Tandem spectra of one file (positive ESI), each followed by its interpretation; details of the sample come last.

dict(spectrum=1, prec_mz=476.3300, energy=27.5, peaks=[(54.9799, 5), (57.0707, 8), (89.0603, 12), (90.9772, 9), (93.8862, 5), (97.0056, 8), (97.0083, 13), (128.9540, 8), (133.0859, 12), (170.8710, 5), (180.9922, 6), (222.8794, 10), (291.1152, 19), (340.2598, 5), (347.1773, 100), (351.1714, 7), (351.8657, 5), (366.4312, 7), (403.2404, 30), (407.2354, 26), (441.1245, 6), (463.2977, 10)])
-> Fragments: 403.2404 C24H36O3P+, 347.1773 C20H28O3P+, 291.1152 C16H20O3P+, 97.0056 CH6O3P+, 57.0707 C4H9+. [M+NH4]+ of C28H43O3P; best candidate, uncertain: bis(2,4-ditert-butylphenyl) hydrogen phosphite, CC(C)(C)c1ccc(OP(O)Oc2ccc(C(C)(C)C)cc2C(C)(C)C)c(C(C)(C)C)c1. Class: Benzene and substituted derivatives. tR 551 s.
Candidates for C28H43O3P [M+NH4]+, with the chance of each: bis(2,4-ditert-butylphenyl) hydrogen phosphite, CC(C)(C)c1ccc(OP(O)Oc2ccc(C(C)(C)C)cc2C(C)(C)C)c(C(C)(C)C)c1 0.53 | something else 0.47

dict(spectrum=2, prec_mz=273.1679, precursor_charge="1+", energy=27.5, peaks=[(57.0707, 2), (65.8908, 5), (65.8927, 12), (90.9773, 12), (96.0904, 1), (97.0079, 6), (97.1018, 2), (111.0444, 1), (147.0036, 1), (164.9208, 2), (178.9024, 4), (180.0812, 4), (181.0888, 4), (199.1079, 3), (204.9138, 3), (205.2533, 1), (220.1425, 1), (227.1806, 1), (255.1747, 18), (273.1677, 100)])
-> Ion formula C12H26NaO5+; adduct and structure open. This ion alone may not settle the call. The spectrum may be mixed. tR 552 s.

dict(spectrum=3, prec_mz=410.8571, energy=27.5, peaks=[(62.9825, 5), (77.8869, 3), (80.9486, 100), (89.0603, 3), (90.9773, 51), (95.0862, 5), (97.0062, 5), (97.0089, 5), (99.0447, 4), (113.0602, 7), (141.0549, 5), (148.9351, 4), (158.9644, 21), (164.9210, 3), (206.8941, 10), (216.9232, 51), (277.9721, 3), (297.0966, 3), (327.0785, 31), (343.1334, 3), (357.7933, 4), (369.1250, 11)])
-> Probably not a sample metabolite as such: salt cluster ion, C4H4O8Cl2Na7+. tR 552 s.

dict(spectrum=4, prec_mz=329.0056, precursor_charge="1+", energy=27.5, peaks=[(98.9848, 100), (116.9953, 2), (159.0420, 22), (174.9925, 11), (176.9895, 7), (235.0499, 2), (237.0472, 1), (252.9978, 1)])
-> Tentative composition C9H19Cl3O4P+. What was isolated is the M+2 isotope of that ion. tR 552 s.

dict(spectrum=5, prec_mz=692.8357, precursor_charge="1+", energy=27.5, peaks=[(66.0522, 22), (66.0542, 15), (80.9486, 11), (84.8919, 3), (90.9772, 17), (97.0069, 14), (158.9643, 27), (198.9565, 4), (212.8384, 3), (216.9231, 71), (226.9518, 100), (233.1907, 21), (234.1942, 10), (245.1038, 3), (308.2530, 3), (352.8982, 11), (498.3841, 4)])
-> Reads as inorganic or metal-containing ion. tR 554 s.

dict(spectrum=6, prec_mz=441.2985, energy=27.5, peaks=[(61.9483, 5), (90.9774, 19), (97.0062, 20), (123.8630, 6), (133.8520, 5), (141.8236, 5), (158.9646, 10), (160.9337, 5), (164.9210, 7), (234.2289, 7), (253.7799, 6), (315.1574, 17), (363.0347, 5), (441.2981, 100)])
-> Ion formula C26H42NaO4+; adduct and structure open. tR 554 s.

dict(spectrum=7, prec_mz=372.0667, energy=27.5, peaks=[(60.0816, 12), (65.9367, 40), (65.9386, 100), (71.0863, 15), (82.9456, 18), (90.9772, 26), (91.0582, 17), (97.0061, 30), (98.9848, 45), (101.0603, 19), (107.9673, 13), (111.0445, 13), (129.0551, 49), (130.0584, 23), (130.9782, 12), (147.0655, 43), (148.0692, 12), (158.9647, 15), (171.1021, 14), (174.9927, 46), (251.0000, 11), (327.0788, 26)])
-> Small ions: 171.1021 C9H15O3+, 147.0655 C6H11O4+, 129.0551 C6H9O3+, 111.0445 C6H7O2+, 101.0603 C5H9O2+. The spectrum may be mixed. tR 556 s.

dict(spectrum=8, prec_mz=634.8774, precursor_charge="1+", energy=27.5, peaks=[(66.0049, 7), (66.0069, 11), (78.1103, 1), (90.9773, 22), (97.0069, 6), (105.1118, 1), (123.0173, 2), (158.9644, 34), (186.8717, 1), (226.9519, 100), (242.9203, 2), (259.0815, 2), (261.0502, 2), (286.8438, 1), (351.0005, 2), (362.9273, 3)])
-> Reads as inorganic or metal-containing ion. tR 557 s.

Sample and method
Source: Homo sapiens
Instrument: Thermo Q Exactive Orbitrap
Method: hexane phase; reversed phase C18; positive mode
Extract: hexane phase
Time: day 6
Strain: TERT-hWA
Material: Adipocyte spheroids
Treatment: adipogenic differentiation cocktail
Title: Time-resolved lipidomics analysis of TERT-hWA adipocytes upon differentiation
